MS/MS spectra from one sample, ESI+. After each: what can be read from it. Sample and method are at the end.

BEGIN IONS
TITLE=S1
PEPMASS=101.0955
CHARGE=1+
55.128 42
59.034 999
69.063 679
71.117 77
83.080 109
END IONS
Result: Composition C6H13O+; not identified further. This scan alone may not settle the call. Much of the strong signal is not assigned to this ion. Elutes at 13.5 min.

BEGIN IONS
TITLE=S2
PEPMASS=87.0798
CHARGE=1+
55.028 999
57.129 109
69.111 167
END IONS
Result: Tentative composition C5H11O+. This scan alone may not settle the call. Much of the strong signal is not assigned to this ion. Elutes at 13.4 min.

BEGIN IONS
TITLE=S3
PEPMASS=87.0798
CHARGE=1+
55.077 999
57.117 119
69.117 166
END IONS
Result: Tentative composition C5H11O+. This scan alone may not settle the call. Much of the strong signal is not assigned to this ion. Elutes at 13.4 min.

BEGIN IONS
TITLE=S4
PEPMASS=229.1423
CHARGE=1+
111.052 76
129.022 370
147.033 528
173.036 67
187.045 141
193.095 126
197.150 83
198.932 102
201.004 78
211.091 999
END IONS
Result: Tentative composition C12H21O4+. This scan alone may not settle the call. Much of the strong signal is not assigned to this ion. Elutes at 13.6 min.

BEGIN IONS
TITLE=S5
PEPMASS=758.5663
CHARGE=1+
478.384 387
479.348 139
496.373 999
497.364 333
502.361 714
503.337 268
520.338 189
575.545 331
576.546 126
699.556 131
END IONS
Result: Tentatively the lipid PC 34:2 (C42H80NO8P, [M+H]+). This scan alone may not settle the call. Elutes at 13.4 min.
Fragment ions: 575.545 = C38H71O3+; 520.338 = C26H51NO7P+; 502.361 = C27H53NO5P+; 496.373 = C25H55NO6P+; 479.348 = C25H52O6P+

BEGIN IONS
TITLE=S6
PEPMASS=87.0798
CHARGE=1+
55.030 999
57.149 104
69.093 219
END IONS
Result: Tentative composition C5H11O+. This scan alone may not settle the call. Much of the strong signal is not assigned to this ion. Elutes at 13.5 min.

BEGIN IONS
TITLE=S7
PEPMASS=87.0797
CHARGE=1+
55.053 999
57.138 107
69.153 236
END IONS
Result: C5H11O+; most likely C5H10O as [M+H]+. No structure assigned. Class: Organooxygen compounds. This scan alone may not settle the call. Elutes at 13.5 min.
Fragment ions: 55.053 = C4H7+ (CH4O lost)
Ranked candidates for C5H10O [M+H]+: Pentanal, CCCCC=O 6%; 2-Pentanone, CCCC(C)=O 5%; Isovaleraldehyde, CC(C)CC=O 4%; not listed 85%

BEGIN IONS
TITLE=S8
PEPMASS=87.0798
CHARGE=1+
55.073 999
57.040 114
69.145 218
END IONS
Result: Tentative composition C5H11O+. This scan alone may not settle the call. Much of the strong signal is not assigned to this ion. Elutes at 13.5 min.

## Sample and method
Species: Homo sapiens
Acquired on: LTQ Orbitrap Velos (Thermo Scientific)
Preparation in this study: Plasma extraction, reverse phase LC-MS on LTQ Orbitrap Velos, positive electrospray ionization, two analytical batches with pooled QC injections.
Material: maternal plasma
Project: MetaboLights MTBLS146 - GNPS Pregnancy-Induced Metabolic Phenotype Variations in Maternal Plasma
